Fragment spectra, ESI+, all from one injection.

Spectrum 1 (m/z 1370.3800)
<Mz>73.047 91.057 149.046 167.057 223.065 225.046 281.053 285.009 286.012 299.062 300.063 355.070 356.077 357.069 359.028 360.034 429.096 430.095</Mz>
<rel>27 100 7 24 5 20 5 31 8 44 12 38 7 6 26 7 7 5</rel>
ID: Likely siloxane background ion. (p = 0.95). tR 371 s.

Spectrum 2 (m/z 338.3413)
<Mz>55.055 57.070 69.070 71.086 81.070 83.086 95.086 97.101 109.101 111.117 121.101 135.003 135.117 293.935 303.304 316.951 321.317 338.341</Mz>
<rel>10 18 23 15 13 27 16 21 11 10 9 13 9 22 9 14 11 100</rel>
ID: A weak lead: FA 22:1 amide, C22H43NO, [M+H]+. (p = 0.56). tR 371 s.
Peak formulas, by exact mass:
338.341 C22H44NO+ (precursor)
321.317 C22H41O+ loss of NH3
303.304 C22H39+ loss of H2O + NH3
135.117 C10H15+
121.101 C9H13+
111.117 C8H15+
109.101 C8H13+
97.101 C7H13+
95.086 C7H11+
83.086 C6H11+
81.070 C6H9+
71.086 C5H11+
69.070 C5H9+
57.070 C4H9+
55.055 C4H7+

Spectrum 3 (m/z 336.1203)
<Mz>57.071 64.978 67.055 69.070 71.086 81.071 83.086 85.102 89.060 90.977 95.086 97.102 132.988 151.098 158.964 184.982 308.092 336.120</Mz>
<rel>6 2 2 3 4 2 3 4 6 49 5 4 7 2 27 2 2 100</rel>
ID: Tentative composition C18H19NNaO4+. tR 372 s.

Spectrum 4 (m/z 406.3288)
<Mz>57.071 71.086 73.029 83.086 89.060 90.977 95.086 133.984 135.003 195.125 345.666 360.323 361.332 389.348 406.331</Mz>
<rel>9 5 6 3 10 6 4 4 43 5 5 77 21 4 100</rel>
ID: Tentative composition C23H45NNaO3+. Another ion of the same compound would help confirm this. (p = 0.75). tR 373 s.
Peak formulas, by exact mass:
406.331 C23H45NNaO3+ (precursor)
360.323 C22H43NNaO+ loss of CH2O2
95.086 C7H11+
83.086 C6H11+
73.029 C3H5O2+
71.086 C5H11+
57.071 C4H9+

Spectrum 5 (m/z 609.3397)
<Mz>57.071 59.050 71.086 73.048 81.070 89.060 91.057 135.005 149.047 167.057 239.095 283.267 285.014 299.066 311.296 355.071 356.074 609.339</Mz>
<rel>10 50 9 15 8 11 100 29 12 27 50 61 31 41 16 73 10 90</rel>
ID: Tentative composition C34H50NaO8+. Another ion of the same compound would help confirm this. Much of the strong signal is not assigned to this ion. tR 373 s.

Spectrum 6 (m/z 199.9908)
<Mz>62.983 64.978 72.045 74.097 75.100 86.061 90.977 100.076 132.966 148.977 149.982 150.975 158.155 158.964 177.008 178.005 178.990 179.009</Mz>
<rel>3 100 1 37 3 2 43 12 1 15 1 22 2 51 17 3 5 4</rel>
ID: Likely inorganic or metal-containing ion. (p = 0.80). tR 374 s.

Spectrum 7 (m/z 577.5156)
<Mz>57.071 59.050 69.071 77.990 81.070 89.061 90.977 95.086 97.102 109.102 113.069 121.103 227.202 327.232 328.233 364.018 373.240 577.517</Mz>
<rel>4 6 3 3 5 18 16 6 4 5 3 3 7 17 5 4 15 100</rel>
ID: Tentative composition C37H69O4+. This spectrum alone may not be enough to confirm it. tR 374 s.

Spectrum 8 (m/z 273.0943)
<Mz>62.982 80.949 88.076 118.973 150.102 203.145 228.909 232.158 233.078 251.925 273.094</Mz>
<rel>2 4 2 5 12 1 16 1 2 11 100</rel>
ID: Tentative composition C10H18NaO7+. Another ion of the same compound would help confirm this. tR 375 s.

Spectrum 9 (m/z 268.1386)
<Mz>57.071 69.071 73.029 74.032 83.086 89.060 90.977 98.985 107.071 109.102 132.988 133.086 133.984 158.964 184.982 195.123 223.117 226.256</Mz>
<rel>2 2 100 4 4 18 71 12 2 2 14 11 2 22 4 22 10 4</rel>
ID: Tentative composition C10H22NO7+. A better scan would help confirm this. (p = 0.71). tR 375 s.
Peak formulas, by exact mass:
223.117 C9H19O6+ loss of CH3NO
195.123 C8H19O5+ loss of C2H3NO2
133.086 C6H13O3+
89.060 C4H9O2+
83.086 C6H11+
73.029 C3H5O2+

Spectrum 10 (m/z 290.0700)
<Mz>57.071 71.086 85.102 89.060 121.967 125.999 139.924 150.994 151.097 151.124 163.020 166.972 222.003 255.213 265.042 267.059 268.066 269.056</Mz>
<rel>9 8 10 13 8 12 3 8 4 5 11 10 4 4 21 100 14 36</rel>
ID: No formula scored well. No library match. tR 376 s.

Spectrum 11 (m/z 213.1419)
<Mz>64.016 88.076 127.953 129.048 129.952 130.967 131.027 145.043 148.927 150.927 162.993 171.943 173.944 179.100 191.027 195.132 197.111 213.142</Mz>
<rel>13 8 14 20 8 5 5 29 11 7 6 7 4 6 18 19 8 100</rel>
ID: Mass differences fit H2O to 195.132. No formula scored well. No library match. tR 376 s.

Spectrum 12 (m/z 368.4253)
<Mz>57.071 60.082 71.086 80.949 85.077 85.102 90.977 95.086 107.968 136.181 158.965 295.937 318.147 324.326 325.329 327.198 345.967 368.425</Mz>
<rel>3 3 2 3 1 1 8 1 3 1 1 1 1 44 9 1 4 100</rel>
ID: Tentative composition C25H54N+. A better scan would help confirm this. tR 377 s.

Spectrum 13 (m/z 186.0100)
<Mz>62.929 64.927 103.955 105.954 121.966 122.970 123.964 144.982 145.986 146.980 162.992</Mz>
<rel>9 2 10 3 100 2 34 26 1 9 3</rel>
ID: Likely inorganic or metal-containing ion. (p = 0.80). tR 378 s.

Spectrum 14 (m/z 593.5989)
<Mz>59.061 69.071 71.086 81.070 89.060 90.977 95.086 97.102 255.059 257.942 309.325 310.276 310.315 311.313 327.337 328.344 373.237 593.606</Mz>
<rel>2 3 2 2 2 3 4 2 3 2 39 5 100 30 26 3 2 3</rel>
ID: The ion is C38H77N2O2+. Much of the strong signal is not assigned to this ion. tR 379 s.

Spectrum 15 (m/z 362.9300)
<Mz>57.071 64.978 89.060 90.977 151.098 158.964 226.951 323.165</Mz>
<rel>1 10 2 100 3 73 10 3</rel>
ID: Probably not a sample metabolite as such: salt cluster ion, C2H9O10SNa6+. (p = 0.97). tR 381 s.

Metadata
Instrument: Q Exactive
Preparation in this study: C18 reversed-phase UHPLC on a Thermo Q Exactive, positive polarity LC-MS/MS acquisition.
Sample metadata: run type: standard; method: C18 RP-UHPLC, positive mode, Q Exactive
Study: ONR HumanStudy
Repository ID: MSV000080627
